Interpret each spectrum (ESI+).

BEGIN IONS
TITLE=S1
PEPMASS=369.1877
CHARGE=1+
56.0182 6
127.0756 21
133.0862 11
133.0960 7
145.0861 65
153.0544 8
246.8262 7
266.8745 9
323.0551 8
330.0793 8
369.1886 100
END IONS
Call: Small ions: 153.0544 C8H9O3+, 145.0861 C7H13O3+, 133.0862 C6H13O3+, 127.0756 C7H11O2+. Tentative formulas, best first: C17H30NaO7+ 0.08. Observed at 2.2 min.

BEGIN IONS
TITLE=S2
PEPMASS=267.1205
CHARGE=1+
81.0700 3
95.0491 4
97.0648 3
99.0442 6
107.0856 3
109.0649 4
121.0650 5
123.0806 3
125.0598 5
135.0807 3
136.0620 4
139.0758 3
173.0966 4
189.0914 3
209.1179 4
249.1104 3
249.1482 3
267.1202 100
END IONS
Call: Best ion formula, uncertain: C12H20NaO5+. This scan alone may not settle the call. Estimated probability 0.74. Observed at 2.2 min.
Assigned peaks: 267.1202 = C12H20NaO5+ precursor; 249.1104 = C12H18NaO4+; 209.1179 = C12H17O3+; 189.0914 = C12H13O2+; 173.0966 = C12H13O+; 139.0758 = C8H11O2+; 135.0807 = C9H11O+; 125.0598 = C7H9O2+; 123.0806 = C8H11O+; 121.0650 = C8H9O+; 109.0649 = C7H9O+; 107.0856 = C8H11+; 99.0442 = C5H7O2+; 97.0648 = C6H9O+; 95.0491 = C6H7O+; 81.0700 = C6H9+

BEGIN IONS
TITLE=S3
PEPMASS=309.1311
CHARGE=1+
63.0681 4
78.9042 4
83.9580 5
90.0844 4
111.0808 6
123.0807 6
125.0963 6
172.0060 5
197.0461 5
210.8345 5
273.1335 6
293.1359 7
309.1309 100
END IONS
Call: Best ion formula, uncertain: C14H22NaO6+. Another ion of the same compound would help confirm this. Observed at 2.1 min.

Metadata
Species: Homo sapiens
Instrument: Q Exactive
Preparation in this study: Swab extracts dissolved in methanol:water (50:50); 5 ul injection; Q Exactive Thermo mass spectrometer, LC-MS/MS.
Study design: Pilot test of skin swab samples from people analysed by untargeted LC-MS/MS.
Sample: method: Q Exactive, LC-MS/MS; extract: methanol:water (50:50); material: skin swab
Data set: CMI Loreal pilot swab samples test
Repository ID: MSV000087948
